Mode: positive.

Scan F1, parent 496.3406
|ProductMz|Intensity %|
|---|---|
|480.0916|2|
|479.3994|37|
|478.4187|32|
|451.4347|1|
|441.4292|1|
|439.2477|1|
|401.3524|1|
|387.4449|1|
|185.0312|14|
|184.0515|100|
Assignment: Tentative composition C24H51NO7P+. This scan alone may not settle the call. RT 86.2 min. Energy setting: 35.

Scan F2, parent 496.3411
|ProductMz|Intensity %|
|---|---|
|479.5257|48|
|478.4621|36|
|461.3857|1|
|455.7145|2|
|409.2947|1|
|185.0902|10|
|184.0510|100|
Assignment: Tentative composition C24H51NO7P+. This scan alone may not settle the call. RT 86.1 min. Energy setting: 35.

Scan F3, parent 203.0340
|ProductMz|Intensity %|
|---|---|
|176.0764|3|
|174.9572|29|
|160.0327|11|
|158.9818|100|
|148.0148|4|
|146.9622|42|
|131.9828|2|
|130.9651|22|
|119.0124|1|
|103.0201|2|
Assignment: Likely inorganic or metal-containing ion. RT 86.6 min. Energy setting: 35.

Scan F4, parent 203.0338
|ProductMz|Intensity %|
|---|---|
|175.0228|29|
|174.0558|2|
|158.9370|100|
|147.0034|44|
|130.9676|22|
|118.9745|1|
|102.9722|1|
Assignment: Likely inorganic or metal-containing ion. This scan alone may not settle the call. RT 87.0 min. Energy setting: 35.

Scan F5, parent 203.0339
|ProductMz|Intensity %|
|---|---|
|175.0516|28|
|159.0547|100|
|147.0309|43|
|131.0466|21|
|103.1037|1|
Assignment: Likely inorganic or metal-containing ion. This scan alone may not settle the call. RT 87.1 min. Energy setting: 35.

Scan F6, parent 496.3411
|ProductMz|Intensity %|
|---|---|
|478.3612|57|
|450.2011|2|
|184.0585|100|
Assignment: Tentative composition C24H51NO7P+. This scan alone may not settle the call. RT 86.4 min. Energy setting: 35.

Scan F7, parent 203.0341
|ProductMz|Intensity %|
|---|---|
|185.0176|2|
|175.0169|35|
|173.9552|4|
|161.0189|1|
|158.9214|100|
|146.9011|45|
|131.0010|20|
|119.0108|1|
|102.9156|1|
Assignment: Likely inorganic or metal-containing ion. This scan alone may not settle the call. RT 86.5 min. Energy setting: 35.

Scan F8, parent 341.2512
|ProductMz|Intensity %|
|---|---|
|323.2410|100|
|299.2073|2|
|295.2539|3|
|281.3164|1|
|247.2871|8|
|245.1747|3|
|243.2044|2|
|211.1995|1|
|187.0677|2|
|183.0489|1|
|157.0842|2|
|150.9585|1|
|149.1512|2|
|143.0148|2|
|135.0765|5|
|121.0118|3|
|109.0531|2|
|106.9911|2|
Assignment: Precursor loses H2O to 323.2410. Tentative formulas, best first: C20H37O2S+ (score 0.09, explains 26%). RT 86.2 min. Energy setting: 35.

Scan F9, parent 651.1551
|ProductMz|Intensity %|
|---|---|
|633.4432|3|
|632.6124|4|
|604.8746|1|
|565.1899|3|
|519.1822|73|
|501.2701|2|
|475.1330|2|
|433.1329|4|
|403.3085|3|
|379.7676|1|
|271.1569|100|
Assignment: Tentative formulas, best first: C37H26F3N2O4S+ (score 0.27, explains 73%); C40H25F2N2O3S+ (score 0.21, explains 73%). RT 87.1 min. Energy setting: 35.

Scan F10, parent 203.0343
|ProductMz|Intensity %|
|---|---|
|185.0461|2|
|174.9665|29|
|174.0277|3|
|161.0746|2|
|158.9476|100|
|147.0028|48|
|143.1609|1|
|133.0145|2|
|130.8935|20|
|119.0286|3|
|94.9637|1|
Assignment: Likely inorganic or metal-containing ion. This scan alone may not settle the call. RT 87.4 min. Energy setting: 35.

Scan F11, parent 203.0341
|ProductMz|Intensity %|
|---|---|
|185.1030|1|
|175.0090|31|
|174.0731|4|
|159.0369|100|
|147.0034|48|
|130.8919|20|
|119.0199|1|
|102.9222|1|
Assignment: Likely inorganic or metal-containing ion. This scan alone may not settle the call. RT 86.5 min. Energy setting: 35.

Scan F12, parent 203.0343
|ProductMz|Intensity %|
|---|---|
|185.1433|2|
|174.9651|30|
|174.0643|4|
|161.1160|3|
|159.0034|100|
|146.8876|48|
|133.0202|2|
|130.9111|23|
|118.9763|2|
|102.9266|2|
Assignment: Likely inorganic or metal-containing ion. This scan alone may not settle the call. RT 87.4 min. Energy setting: 35.

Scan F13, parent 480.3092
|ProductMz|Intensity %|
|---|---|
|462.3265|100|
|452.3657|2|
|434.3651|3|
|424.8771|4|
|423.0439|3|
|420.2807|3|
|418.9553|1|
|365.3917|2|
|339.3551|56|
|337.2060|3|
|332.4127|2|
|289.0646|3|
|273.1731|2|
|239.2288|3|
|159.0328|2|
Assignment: Tentative composition C23H47NO7P+. This scan alone may not settle the call. Some main peaks are unassigned, so the spectrum may be mixed. RT 86.2 min. Energy setting: 35.

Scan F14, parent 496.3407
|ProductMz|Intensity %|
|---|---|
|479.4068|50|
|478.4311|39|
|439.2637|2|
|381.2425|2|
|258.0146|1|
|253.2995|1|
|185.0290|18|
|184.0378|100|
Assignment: Tentative composition C24H51NO7P+. This scan alone may not settle the call. Some main peaks are unassigned, so the spectrum may be mixed. RT 86.2 min. Energy setting: 35.

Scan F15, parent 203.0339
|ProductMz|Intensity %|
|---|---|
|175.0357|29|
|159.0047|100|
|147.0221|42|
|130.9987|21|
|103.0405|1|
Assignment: Likely inorganic or metal-containing ion. This scan alone may not settle the call. RT 86.6 min. Energy setting: 35.

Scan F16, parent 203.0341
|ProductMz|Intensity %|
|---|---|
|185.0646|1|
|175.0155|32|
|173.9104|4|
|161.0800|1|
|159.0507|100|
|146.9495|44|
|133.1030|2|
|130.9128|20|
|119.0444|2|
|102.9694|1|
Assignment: Likely inorganic or metal-containing ion. This scan alone may not settle the call. RT 87.3 min. Energy setting: 35.

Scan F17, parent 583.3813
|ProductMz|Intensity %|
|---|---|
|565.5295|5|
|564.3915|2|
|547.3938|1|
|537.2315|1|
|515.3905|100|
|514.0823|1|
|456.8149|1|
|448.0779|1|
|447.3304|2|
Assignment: Tentative formulas, best first: C30H56NaO9+ (score 0.55, explains 56%). If right, neutral C30H56O9, [M+Na]+. RT 87.1 min. Energy setting: 35.

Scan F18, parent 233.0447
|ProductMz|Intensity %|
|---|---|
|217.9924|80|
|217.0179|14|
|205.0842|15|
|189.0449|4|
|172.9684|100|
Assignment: Likely inorganic or metal-containing ion. This scan alone may not settle the call. RT 86.0 min. Energy setting: 35.

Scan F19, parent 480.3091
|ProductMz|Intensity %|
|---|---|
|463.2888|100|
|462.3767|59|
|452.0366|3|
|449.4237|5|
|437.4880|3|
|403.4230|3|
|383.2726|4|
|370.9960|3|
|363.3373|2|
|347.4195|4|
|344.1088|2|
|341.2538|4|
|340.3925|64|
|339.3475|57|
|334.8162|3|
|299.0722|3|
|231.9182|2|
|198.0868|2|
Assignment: Tentative composition C23H47NO7P+. This scan alone may not settle the call. RT 86.1 min. Energy setting: 35.

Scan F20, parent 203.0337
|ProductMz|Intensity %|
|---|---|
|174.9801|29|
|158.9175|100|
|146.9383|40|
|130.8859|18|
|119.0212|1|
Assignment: Likely inorganic or metal-containing ion. RT 86.9 min. Energy setting: 35.

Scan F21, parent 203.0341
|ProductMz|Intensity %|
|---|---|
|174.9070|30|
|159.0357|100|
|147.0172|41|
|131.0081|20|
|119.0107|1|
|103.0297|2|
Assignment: Likely inorganic or metal-containing ion. This scan alone may not settle the call. RT 86.5 min. Energy setting: 35.

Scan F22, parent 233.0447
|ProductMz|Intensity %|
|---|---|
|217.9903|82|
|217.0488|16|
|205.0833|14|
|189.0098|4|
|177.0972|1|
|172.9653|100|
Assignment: Likely inorganic or metal-containing ion. This scan alone may not settle the call. RT 86.1 min. Energy setting: 35.

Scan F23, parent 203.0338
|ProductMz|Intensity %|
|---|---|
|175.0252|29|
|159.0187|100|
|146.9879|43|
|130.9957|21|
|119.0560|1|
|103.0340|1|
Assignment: Likely inorganic or metal-containing ion. This scan alone may not settle the call. RT 87.0 min. Energy setting: 35.

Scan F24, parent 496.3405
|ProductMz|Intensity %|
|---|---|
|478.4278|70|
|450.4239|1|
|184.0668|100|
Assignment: Tentative composition C24H51NO7P+. This scan alone may not settle the call. Some main peaks are unassigned, so the spectrum may be mixed. RT 86.4 min. Energy setting: 35.

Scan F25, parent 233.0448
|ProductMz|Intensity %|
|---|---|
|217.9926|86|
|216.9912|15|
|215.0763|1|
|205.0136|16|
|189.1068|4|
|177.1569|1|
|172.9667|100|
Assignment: Likely inorganic or metal-containing ion. This scan alone may not settle the call. RT 86.1 min. Energy setting: 35.

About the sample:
Listed for the study as a whole: Petroselinum crispum, blank sample
MS platform: LTQ-FT (Thermo Fisher Scientific)
This injection: treatment: cultivation shelf grown; cultivar: Paramount; organism: Petroselinum crispum; tissue: shoot
Dataset: LC-MS analysis of parsley
